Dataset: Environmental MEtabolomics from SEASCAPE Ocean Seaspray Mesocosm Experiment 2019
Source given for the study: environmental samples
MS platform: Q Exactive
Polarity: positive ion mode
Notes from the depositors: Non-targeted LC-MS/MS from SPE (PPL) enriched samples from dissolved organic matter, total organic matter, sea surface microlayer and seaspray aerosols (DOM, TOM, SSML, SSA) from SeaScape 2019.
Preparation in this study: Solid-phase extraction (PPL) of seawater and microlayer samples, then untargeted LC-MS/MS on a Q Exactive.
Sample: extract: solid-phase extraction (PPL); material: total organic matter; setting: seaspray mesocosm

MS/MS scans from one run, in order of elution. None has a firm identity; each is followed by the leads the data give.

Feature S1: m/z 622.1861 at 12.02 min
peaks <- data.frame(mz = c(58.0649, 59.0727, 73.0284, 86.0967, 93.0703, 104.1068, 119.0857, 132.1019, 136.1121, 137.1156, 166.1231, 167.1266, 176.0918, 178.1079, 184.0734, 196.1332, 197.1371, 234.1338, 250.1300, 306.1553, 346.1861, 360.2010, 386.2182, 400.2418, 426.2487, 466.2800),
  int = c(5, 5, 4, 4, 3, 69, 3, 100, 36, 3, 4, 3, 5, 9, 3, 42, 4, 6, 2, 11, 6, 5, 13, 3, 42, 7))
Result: Low-mass fragments fit 136.1121 C9H14N+, 132.1019 C6H14NO2+, 104.1068 C5H14NO+, 58.0649 C3H8N+.

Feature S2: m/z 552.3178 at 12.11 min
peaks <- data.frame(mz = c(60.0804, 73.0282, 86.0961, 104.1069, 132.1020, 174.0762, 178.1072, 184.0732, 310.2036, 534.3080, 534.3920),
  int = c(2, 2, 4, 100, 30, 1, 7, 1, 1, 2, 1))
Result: Low-mass fragments fit 132.1020 C6H14NO2+, 104.1069 C5H14NO+.

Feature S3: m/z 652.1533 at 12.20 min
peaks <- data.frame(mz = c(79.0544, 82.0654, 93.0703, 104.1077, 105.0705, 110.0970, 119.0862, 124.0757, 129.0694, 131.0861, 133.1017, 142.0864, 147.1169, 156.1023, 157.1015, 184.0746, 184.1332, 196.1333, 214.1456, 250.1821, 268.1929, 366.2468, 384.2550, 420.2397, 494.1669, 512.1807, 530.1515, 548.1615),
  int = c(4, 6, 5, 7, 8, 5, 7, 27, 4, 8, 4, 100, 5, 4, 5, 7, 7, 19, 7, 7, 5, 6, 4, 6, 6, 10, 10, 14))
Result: Low-mass fragments fit 157.1015 C12H13+, 147.1169 C11H15+, 142.0864 C7H12NO2+, 124.0757 C7H10NO+, 82.0654 C5H8N+.

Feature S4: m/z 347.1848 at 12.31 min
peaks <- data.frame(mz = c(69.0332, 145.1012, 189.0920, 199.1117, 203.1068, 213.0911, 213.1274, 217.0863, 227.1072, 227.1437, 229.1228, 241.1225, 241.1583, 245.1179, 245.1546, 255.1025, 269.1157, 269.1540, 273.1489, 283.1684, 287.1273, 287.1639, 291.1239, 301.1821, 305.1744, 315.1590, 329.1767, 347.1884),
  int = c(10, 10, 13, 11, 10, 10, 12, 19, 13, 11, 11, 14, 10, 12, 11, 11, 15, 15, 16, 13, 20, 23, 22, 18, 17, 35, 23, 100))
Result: Mass differences fit CH4O to 315.1590, C2H2O to 305.1744, C2H4O2 to 287.1639, CH2O2 + H2O to 283.1684. Low-mass fragments fit 145.1012 C11H13+, 69.0332 C4H5O+.

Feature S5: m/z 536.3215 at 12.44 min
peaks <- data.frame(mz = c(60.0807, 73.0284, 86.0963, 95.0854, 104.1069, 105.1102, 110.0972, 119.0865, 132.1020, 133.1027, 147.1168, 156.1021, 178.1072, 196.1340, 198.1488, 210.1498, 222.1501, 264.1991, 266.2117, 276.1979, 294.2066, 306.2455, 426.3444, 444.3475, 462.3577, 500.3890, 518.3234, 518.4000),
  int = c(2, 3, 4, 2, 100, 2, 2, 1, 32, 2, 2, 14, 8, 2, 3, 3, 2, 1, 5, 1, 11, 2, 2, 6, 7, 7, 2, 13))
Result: Ranked ion formulas (unconfirmed): C29H46NO8+ (score 0.66, explains 73%). If C29H46NO8+: fragment formulas: 294.2066 C17H28NO3+, 266.2117 C16H28NO2+, 178.1072 C7H16NO4+, 156.1021 C8H14NO2+.

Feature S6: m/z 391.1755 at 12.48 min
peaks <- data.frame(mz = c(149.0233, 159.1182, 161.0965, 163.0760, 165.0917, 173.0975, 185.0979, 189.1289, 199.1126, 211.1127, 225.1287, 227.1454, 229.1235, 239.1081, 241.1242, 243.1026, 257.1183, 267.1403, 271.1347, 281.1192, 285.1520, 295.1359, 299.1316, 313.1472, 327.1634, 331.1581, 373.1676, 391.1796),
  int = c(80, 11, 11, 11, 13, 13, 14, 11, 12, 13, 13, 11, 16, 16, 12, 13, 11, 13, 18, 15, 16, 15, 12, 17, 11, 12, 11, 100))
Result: Mass differences fit C6H10O5 to 229.1235, C6H12O6 to 211.1127.

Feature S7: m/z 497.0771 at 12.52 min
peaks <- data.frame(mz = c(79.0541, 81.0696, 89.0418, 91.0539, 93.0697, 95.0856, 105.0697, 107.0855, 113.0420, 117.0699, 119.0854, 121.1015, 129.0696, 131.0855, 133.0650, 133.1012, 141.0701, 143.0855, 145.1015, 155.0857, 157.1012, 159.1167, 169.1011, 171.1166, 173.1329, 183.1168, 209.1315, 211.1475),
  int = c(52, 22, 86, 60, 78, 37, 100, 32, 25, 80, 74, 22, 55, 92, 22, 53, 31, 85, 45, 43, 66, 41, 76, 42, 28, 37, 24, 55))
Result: Low-mass fragments fit 173.1329 C13H17+, 171.1166 C13H15+, 169.1011 C13H13+, 159.1167 C12H15+, 157.1012 C12H13+, 155.0857 C12H11+, 145.1015 C11H13+, 143.0855 C11H11+, 141.0701 C11H9+, 133.1012 C10H13+, 131.0855 C10H11+, 129.0696 C10H9+, 121.1015 C9H13+, 119.0854 C9H11+, 117.0699 C9H9+, 107.0855 C8H11+, 105.0697 C8H9+, 95.0856 C7H11+, 93.0697 C7H9+, 91.0539 C7H7+, 81.0696 C6H9+, 79.0541 C6H7+.

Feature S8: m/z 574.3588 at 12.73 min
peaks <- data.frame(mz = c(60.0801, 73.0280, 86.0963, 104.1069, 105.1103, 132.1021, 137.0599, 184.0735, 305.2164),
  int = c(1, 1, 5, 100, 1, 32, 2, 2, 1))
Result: Ranked ion formulas (unconfirmed): C29H52NO10+ (score 0.84, explains 82%). If C29H52NO10+: fragment formulas: 132.1021 C6H14NO2+, 104.1069 C5H14NO+, 86.0963 C5H12N+.

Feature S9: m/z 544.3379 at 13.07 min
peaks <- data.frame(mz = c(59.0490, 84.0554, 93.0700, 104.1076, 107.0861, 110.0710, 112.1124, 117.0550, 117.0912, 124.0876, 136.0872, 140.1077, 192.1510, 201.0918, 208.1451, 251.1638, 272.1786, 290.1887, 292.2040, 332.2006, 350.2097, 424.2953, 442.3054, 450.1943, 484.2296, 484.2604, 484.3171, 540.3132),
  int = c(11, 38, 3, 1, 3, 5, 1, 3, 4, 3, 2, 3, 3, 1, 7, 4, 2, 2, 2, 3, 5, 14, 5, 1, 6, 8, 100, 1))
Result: Ion C30H46N3O6+, likely [M+H]+ of C30H45N3O6; structure open. Confidence 0.83.
Fragment ions: 59.0490 C3H7O+; 84.0554 C3H6N3+; 110.0710 C5H8N3+; 117.0912 C6H13O2+; 208.1451 C11H18N3O+; 251.1638 C15H23O3+; 424.2953 C26H38N3O2+; 442.3054 C26H40N3O3+; 484.3171 C28H42N3O4+

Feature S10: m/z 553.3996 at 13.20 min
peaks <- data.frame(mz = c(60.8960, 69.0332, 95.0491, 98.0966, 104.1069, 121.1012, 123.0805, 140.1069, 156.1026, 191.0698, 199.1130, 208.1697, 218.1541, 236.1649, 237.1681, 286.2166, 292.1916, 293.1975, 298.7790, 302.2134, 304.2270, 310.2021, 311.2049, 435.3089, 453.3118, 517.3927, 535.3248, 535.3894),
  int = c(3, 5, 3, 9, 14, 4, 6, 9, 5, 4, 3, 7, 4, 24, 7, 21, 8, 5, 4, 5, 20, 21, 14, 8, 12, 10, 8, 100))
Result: Composition C34H53N2O4+; not identified further. A better scan would help confirm this. Confidence 0.95.
Possible structures for C34H52N2O4 [M+H]+ (probability): CCCCCCOc1ccc(C(CCCCCCCCC(=NO)c2ccc(OCCCCCC)cc2)=NO)cc1, p=30%; something else, p=70%
Fragment ions: 69.0332 C4H5O+; 98.0966 C6H12N+; 104.1069 C5H14NO+; 121.1012 C9H13+; 123.0805 C8H11O+; 140.1069 C8H14NO+; 156.1026 C8H14NO2+; 208.1697 C13H22NO+; 236.1649 C14H22NO2+; 286.2166 C19H28NO+; 304.2270 C19H30NO2+; 453.3118 C28H41N2O3+; 535.3894 C34H51N2O3+

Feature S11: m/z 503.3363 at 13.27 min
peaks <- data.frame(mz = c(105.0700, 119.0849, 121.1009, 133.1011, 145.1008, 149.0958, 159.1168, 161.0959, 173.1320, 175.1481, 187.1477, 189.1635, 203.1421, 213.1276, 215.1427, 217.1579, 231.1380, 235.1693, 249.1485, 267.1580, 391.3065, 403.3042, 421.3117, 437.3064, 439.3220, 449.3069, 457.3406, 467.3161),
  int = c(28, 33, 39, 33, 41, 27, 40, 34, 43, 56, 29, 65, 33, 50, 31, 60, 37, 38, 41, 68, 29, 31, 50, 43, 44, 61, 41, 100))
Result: Mass differences fit 2 H2O to 467.3161. Low-mass fragments fit 173.1320 C13H17+, 159.1168 C12H15+, 149.0958 C10H13O+, 145.1008 C11H13+, 133.1011 C10H13+, 121.1009 C9H13+, 105.0700 C8H9+.

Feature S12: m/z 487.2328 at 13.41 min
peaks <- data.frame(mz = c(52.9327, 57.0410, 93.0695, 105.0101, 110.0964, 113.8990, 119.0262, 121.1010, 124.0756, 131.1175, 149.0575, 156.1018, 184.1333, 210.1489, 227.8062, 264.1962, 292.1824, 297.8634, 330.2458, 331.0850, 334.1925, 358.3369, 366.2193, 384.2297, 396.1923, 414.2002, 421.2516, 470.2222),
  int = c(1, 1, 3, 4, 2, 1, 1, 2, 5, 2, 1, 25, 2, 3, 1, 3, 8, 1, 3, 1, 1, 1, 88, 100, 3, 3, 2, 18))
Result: Low-mass fragments fit 156.1018 C8H14NO2+, 124.0756 C7H10NO+.

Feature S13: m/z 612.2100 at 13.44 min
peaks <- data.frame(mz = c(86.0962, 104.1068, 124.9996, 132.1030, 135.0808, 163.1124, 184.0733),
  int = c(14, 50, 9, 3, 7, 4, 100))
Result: Low-mass fragments fit 135.0808 C9H11O+, 104.1068 C5H14NO+, 86.0962 C5H12N+.

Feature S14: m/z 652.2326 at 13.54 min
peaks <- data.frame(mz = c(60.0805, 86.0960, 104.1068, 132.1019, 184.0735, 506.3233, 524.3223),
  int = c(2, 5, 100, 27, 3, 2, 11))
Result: Low-mass fragments fit 132.1019 C6H14NO2+, 104.1068 C5H14NO+, 86.0960 C5H12N+.

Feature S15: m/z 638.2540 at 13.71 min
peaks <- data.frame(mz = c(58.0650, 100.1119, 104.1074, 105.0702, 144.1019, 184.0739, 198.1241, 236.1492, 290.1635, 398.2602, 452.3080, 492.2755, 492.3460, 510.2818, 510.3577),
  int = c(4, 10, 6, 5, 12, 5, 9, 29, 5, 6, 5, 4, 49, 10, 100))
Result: Low-mass fragments fit 144.1019 C7H14NO2+, 104.1074 C5H14NO+, 100.1119 C6H14N+.
